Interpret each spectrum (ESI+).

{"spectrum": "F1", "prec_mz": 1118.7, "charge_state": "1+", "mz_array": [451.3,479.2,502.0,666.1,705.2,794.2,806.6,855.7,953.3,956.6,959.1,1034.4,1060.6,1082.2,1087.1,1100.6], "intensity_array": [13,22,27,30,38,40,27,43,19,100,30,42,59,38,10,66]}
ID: Ion formula probably C60H96N9O11+. Another ion of the same compound would help confirm this. RT = 28.0 min Collision energy 35.

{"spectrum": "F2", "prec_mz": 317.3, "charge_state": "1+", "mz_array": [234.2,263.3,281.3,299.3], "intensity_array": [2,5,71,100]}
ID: Ion formula probably C18H38NO3+. What was isolated is the M+1 isotope of that ion. RT = 30.4 min Collision energy 35.

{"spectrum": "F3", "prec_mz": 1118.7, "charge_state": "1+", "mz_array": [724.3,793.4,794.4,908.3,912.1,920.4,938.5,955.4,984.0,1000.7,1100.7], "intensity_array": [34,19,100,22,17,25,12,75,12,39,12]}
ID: Ion formula probably C60H96N9O11+. Another ion of the same compound would help confirm this. RT = 27.9 min Collision energy 35.

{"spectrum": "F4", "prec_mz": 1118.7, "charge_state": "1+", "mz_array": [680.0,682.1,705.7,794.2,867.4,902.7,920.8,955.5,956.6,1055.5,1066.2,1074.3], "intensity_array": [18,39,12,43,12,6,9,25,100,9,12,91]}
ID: Ion formula probably C60H96N9O11+. Another ion of the same compound would help confirm this. RT = 27.8 min Collision energy 35.

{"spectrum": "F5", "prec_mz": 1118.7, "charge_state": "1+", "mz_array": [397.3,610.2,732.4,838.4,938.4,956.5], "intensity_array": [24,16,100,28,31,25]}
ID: Ion formula probably C60H96N9O11+. Another ion of the same compound would help confirm this. RT = 28.1 min Collision energy 35.

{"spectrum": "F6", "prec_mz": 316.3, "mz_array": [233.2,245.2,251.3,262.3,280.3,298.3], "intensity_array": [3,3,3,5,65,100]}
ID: C18H38NO3+; most likely C18H37NO3 as [M+H]+. No structure assigned. This scan alone may not settle the call. RT = 30.3 min Collision energy 35.

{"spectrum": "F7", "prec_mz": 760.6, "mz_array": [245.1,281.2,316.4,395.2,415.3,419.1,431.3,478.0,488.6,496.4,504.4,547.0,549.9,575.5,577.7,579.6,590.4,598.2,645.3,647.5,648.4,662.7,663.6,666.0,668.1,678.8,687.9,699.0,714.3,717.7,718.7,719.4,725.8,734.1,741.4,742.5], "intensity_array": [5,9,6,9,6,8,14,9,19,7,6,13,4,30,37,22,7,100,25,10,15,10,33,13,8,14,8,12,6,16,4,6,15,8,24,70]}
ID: Ion formula probably C42H83NO8P+. RT = 30.3 min Collision energy 35.

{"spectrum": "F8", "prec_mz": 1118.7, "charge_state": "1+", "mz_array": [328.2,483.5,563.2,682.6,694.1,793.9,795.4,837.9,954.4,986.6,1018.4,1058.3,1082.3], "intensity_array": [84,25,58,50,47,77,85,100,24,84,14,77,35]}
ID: Ion formula probably C60H96N9O11+. Another ion of the same compound would help confirm this. RT = 28.0 min Collision energy 35.

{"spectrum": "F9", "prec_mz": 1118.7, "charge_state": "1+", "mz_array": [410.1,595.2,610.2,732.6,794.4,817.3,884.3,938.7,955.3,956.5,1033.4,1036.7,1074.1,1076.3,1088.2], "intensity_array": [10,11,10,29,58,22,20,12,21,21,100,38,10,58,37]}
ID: Ion formula probably C60H96N9O11+. Another ion of the same compound would help confirm this. RT = 27.8 min Collision energy 35.

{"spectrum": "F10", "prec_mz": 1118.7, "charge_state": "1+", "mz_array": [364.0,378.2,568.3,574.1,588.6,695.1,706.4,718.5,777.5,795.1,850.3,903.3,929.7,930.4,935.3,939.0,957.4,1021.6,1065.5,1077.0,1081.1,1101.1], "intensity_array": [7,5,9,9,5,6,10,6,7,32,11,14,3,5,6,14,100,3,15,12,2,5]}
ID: Ion formula probably C60H96N9O11+. Another ion of the same compound would help confirm this. RT = 27.9 min Collision energy 35.

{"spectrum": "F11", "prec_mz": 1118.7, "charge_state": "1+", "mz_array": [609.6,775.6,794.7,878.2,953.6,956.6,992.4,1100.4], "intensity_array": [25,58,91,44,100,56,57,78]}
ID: Ion formula probably C60H96N9O11+. Another ion of the same compound would help confirm this. RT = 27.9 min Collision energy 35.

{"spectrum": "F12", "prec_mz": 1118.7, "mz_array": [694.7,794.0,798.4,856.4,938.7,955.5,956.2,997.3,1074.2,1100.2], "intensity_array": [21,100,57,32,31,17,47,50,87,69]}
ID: Ion formula probably C60H96N9O11+. Another ion of the same compound would help confirm this. RT = 28.1 min Collision energy 35.

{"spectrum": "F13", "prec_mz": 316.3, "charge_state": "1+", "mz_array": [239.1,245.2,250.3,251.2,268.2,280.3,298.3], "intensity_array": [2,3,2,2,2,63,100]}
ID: Ion formula probably C18H38NO3+. This scan alone may not settle the call. RT = 30.4 min Collision energy 35.

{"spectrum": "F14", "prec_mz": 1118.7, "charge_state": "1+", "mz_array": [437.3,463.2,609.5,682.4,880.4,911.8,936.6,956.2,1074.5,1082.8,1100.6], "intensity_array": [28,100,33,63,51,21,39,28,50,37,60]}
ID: Ion formula probably C60H96N9O11+. Another ion of the same compound would help confirm this. RT = 28.0 min Collision energy 35.

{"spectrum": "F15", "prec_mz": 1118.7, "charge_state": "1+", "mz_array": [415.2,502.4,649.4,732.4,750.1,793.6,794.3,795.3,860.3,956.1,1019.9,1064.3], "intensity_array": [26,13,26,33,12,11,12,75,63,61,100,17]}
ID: Ion formula probably C60H96N9O11+. Another ion of the same compound would help confirm this. RT = 27.8 min Collision energy 35.

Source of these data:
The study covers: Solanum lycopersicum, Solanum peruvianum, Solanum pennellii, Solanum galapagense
Mass spectrometer: LTQ-FT (Thermo Fisher Scientific)
Run details: tissue: fruit; organism: Solanum lycopersicum; cultivar: Micro-Tom
Data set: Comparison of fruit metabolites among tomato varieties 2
